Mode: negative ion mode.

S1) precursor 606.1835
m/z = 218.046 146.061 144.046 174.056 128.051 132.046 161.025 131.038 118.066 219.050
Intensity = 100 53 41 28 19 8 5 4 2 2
Candidate ion formulas, none certain: C28H32NO14- (score 0.88, explains 92%). If right, neutral C28H33NO14, [M-H]-. If C28H32NO14-: fragment formulas: 218.046 C11H8NO4-, 174.056 C10H8NO2-, 161.025 C9H5O3-, 146.061 C9H8NO-, 144.046 C9H6NO-, 132.046 C8H6NO-, 128.051 C9H6N-. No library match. Collision energy 27.5.

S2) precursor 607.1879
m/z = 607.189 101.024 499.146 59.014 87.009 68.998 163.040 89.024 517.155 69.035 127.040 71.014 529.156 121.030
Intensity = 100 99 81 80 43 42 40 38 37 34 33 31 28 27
Candidate ion formulas, none certain: C25H35O17- (score 0.75, explains 91%); C38H27N2O6- (score 0.24, explains 96%). If right, neutral C25H36O17, [M-H]-. If C25H35O17-: fragment formulas: 529.156 C23H29O14-, 499.146 C22H27O13-, 163.040 C9H7O3-, 127.040 C6H7O3-, 121.030 C7H5O2-, 101.024 C4H5O3-, 89.024 C3H5O3-, 87.009 C3H3O3-, 71.014 C3H3O2-, 69.035 C4H5O-, 68.998 C3HO2-, 59.014 C2H3O2-. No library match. Collision energy 27.5.

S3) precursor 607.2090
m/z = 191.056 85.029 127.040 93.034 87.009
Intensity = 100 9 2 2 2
Low-mass fragments fit 85.029 C4H5O2-. Candidate ion formulas, none certain: C26H41O12P2- (score 0.17, explains 100%); C35H31N2O8- (score 0.15, explains 100%). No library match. Collision energy 27.5.

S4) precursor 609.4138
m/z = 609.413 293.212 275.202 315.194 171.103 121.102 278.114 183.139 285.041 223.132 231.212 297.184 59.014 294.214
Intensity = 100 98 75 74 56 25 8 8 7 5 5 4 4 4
Low-mass fragments fit 171.103 C9H15O3-, 121.102 C9H13-. No confident formula. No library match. Collision energy 27.5.

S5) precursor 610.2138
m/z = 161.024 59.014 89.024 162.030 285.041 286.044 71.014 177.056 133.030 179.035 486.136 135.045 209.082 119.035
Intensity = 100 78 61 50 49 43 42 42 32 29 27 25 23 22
Ion formula probably C28H36NO14-. Collision energy 27.5.
Peak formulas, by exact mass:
m/z 285.041 C15H9O6-
m/z 209.082 C11H13O4-
m/z 179.035 C9H7O4-
m/z 177.056 C10H9O3-
m/z 161.024 C9H5O3-
m/z 135.045 C8H7O2-
m/z 133.030 C8H5O2-
m/z 119.035 C4H7O4-
m/z 89.024 C3H5O3-
m/z 71.014 C3H3O2-
m/z 59.014 C2H3O2-

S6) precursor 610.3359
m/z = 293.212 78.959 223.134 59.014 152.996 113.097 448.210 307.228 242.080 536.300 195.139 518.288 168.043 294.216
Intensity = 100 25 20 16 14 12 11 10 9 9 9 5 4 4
Tentatively the lipid LPC 18:2;O2 (C26H50NO9P, [M+CH3COO]-). Collision energy 27.5.
Peak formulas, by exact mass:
m/z 536.300 C25H47NO9P- (C3H6O2 lost)
m/z 307.228 C19H31O3-
m/z 293.212 C18H29O3-
m/z 242.080 C7H17NO6P-
m/z 223.134 C13H19O3-
m/z 195.139 C12H19O2-
m/z 168.043 C4H11NO4P-
m/z 152.996 C3H6O5P-
m/z 113.097 C7H13O-
m/z 78.959 O3P-
m/z 59.014 C2H3O2-

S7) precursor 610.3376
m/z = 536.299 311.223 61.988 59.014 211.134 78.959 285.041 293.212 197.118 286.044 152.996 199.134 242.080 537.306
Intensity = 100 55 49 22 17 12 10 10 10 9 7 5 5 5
Ion formula probably C28H53NO11P-. Collision energy 27.5.
Peak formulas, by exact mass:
m/z 536.299 C25H47NO9P- (C3H6O2 lost)
m/z 311.223 C18H31O4-
m/z 293.212 C18H29O3-
m/z 285.041 C15H9O6-
m/z 242.080 C7H17NO6P-
m/z 211.134 C12H19O3-
m/z 199.134 C11H19O3-
m/z 152.996 C3H6O5P-
m/z 78.959 O3P-
m/z 59.014 C2H3O2-

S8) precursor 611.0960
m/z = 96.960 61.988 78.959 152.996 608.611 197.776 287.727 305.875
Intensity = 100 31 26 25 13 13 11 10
Likely inorganic or metal-containing ion. Collision energy 27.5.

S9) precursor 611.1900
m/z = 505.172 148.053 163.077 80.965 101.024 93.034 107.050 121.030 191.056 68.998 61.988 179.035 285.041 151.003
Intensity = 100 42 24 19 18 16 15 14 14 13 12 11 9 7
Low-mass fragments fit 107.050 C7H7O-, 101.024 C4H5O3-, 93.034 C6H5O-. No confident formula. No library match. Collision energy 27.5.

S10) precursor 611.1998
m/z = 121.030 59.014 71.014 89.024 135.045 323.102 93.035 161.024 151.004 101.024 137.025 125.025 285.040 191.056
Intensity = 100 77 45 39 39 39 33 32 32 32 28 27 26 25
Ion formula probably C28H35O15-. Collision energy 27.5.
Peak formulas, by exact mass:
m/z 285.040 C15H9O6-
m/z 191.056 C7H11O6-
m/z 161.024 C9H5O3-
m/z 137.025 C7H5O3-
m/z 135.045 C8H7O2-
m/z 125.025 C6H5O3-
m/z 121.030 C7H5O2-
m/z 101.024 C4H5O3-
m/z 93.035 C6H5O-
m/z 89.024 C3H5O3-
m/z 71.014 C3H3O2-
m/z 59.014 C2H3O2-

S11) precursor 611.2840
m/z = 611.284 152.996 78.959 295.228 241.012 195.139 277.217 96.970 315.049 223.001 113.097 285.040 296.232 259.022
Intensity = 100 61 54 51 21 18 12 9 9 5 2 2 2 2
Probably PI 18:1, C27H49O13P, as [M-H]-. Collision energy 27.5.
Peak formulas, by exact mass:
m/z 611.284 precursor
m/z 315.049 C9H16O10P-
m/z 295.228 C18H31O3-
m/z 277.217 C18H29O2-
m/z 241.012 C6H10O8P-
m/z 195.139 C12H19O2-
m/z 152.996 C3H6O5P-
m/z 96.970 H2O4P-
m/z 78.959 O3P-

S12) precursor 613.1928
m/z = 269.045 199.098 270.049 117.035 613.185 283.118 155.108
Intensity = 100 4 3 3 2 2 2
Ion formula probably C31H33O13-. Collision energy 27.5.
Peak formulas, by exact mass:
m/z 269.045 C15H9O5-

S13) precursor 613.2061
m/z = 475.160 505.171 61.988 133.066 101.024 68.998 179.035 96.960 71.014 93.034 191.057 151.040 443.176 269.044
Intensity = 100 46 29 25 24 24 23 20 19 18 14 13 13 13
Ion formula probably C29H38ClO12-. Collision energy 27.5.
Peak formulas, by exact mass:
m/z 475.160 C18H32ClO12-
m/z 269.044 C9H14ClO7-
m/z 191.057 C7H11O6-
m/z 179.035 C9H7O4-
m/z 151.040 C8H7O3-
m/z 133.066 C9H9O-
m/z 101.024 C4H5O3-
m/z 93.034 C6H5O-
m/z 71.014 C3H3O2-
m/z 68.998 C3HO2-

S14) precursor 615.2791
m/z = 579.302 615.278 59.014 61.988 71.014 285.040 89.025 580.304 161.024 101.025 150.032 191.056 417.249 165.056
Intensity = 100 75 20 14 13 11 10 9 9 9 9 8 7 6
Ion formula probably C27H48ClO13-. Collision energy 27.5.
Peak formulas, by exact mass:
m/z 615.278 precursor
m/z 579.302 C27H47O13- (HCl lost)
m/z 417.249 C21H37O8-
m/z 285.040 C15H9O6-
m/z 191.056 C7H11O6-
m/z 165.056 C9H9O3-
m/z 161.024 C9H5O3-
m/z 101.025 C4H5O3-
m/z 89.025 C3H5O3-
m/z 71.014 C3H3O2-
m/z 59.014 C2H3O2-

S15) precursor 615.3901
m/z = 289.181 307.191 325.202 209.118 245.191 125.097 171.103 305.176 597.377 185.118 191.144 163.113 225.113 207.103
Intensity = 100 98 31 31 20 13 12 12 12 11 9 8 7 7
Ion formula probably C36H55O8-. Collision energy 27.5.
Peak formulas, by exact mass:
m/z 307.191 C18H27O4-
m/z 305.176 C18H25O4-
m/z 289.181 C18H25O3-
m/z 245.191 C17H25O-
m/z 225.113 C12H17O4-
m/z 209.118 C12H17O3-
m/z 207.103 C12H15O3-
m/z 191.144 C13H19O-
m/z 185.118 C10H17O3-
m/z 171.103 C9H15O3-
m/z 163.113 C11H15O-
m/z 125.097 C8H13O-

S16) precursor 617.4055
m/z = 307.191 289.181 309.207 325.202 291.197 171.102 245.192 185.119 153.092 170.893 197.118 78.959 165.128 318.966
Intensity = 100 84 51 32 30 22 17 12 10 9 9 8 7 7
Ion formula probably C36H57O8-. Collision energy 27.5.
Peak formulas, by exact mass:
m/z 325.202 C18H29O5-
m/z 309.207 C18H29O4-
m/z 307.191 C18H27O4-
m/z 291.197 C18H27O3-
m/z 289.181 C18H25O3-
m/z 245.192 C17H25O-
m/z 185.119 C10H17O3-
m/z 171.102 C9H15O3-
m/z 165.128 C11H17O-
m/z 153.092 C9H13O2-

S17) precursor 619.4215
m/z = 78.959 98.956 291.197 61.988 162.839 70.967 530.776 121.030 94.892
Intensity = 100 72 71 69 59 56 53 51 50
Ion formula probably C36H59O8-. Much of the strong signal is not assigned to this ion. Collision energy 27.5.

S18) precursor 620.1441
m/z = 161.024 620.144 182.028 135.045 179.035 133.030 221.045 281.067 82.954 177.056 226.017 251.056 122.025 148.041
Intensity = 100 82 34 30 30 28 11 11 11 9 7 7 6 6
Ion formula probably C28H30NO13S-. Collision energy 27.5.
Peak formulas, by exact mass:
m/z 620.144 precursor
m/z 281.067 C13H13O7-
m/z 251.056 C12H11O6-
m/z 221.045 C11H9O5-
m/z 182.028 C8H8NO2S-
m/z 179.035 C9H7O4-
m/z 177.056 C10H9O3-
m/z 161.024 C9H5O3-
m/z 148.041 C8H6NO2-
m/z 135.045 C8H7O2-
m/z 133.030 C8H5O2-
m/z 122.025 C6H4NO2-

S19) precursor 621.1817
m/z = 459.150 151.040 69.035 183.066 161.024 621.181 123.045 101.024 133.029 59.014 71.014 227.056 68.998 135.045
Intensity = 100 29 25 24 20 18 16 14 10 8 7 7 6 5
C29H33O15-; most likely C29H34O15 as [M-H]-. No structure assigned. Collision energy 27.5.
Peak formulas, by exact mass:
m/z 621.181 precursor
m/z 459.150 C20H27O12-
m/z 227.056 C10H11O6-
m/z 183.066 C9H11O4-
m/z 161.024 C9H5O3-
m/z 151.040 C8H7O3-
m/z 135.045 C8H7O2-
m/z 133.029 C8H5O2-
m/z 123.045 C7H7O2-
m/z 101.024 C4H5O3-
m/z 71.014 C3H3O2-
m/z 69.035 C4H5O-
m/z 68.998 C3HO2-
m/z 59.014 C2H3O2-

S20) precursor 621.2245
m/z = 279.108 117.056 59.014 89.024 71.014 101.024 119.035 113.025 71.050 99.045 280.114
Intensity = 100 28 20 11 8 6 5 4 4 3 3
Low-mass fragments fit 117.056 C5H9O3-, 101.024 C4H5O3-, 89.024 C3H5O3-, 71.014 C3H3O2-, 59.014 C2H3O2-. Candidate ion formulas, none certain: C36H33N2O8- (score 0.25, explains 97%). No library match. Collision energy 27.5.

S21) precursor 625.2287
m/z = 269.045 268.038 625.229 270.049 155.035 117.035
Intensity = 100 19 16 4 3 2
Candidate ion formulas, none certain: C33H37O12- (score 0.87, explains 89%). If right, neutral C33H38O12, [M-H]-. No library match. Collision energy 27.5.

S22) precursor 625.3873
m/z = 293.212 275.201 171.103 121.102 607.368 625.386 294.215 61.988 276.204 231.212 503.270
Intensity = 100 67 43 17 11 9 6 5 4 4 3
Low-mass fragments fit 171.103 C9H15O3-, 121.102 C9H13-. No confident formula. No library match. Collision energy 27.5.

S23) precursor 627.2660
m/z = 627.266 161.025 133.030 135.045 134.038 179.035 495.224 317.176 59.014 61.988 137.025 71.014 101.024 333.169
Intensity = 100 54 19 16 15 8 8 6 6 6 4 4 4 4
Neutral losses: C5H8O4 to 495.224. Low-mass fragments fit 101.024 C4H5O3-, 71.014 C3H3O2-, 59.014 C2H3O2-. No confident formula. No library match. Collision energy 27.5.

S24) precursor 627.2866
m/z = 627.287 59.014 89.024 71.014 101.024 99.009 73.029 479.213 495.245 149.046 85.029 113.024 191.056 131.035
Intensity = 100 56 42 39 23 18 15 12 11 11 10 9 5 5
C27H47O16-; most likely C25H44O14 as [M+CH3COO]-. No structure assigned. Collision energy 27.5.
Peak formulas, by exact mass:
m/z 627.287 precursor
m/z 495.245 C22H39O12-
m/z 479.213 C21H35O12-
m/z 191.056 C7H11O6-
m/z 149.046 C5H9O5-
m/z 131.035 C5H7O4-
m/z 113.024 C5H5O3-
m/z 101.024 C4H5O3-
m/z 99.009 C4H3O3-
m/z 89.024 C3H5O3-
m/z 85.029 C4H5O2-
m/z 73.029 C3H5O2-
m/z 71.014 C3H3O2-
m/z 59.014 C2H3O2-

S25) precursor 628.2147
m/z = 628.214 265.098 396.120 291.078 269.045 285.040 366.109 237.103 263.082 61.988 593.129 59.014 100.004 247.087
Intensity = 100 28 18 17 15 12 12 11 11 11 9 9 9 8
Low-mass fragments fit 100.004 C3H2NO3-, 59.014 C2H3O2-. No confident formula. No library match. Collision energy 27.5.

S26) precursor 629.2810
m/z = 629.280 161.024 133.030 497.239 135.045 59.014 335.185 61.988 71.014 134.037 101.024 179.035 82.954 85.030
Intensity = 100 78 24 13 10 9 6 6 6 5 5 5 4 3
Ion formula probably C30H45O14-. Collision energy 27.5.
Peak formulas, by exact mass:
m/z 629.280 precursor
m/z 497.239 C25H37O10-
m/z 179.035 C9H7O4-
m/z 161.024 C9H5O3-
m/z 135.045 C8H7O2-
m/z 133.030 C8H5O2-
m/z 101.024 C4H5O3-
m/z 71.014 C3H3O2-
m/z 59.014 C2H3O2-

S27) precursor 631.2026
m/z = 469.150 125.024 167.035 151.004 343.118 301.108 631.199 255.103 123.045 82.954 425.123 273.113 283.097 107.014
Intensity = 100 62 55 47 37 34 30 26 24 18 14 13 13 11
Neutral losses: C6H10O5 to 469.150. Low-mass fragments fit 125.024 C6H5O3-, 123.045 C7H7O2-. No confident formula. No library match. Collision energy 27.5.

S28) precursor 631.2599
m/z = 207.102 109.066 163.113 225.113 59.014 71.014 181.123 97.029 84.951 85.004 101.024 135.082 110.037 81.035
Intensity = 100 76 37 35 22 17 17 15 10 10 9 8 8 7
Candidate ion formulas, none certain: C29H43O15- (score 0.73, explains 86%). If C29H43O15-: peaks explained: 225.113 C12H17O4-, 207.102 C12H15O3-, 181.123 C11H17O2-, 163.113 C11H15O-, 135.082 C9H11O-, 109.066 C7H9O-, 101.024 C4H5O3-, 97.029 C5H5O2-, 81.035 C5H5O-, 71.014 C3H3O2-, 59.014 C2H3O2-. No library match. Collision energy 27.5.

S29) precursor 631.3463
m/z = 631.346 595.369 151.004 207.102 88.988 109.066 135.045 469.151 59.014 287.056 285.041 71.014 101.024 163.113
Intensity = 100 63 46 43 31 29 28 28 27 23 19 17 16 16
Low-mass fragments fit 163.113 C11H15O-, 109.066 C7H9O-, 101.024 C4H5O3-, 71.014 C3H3O2-, 59.014 C2H3O2-. No confident formula. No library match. Collision energy 27.5.
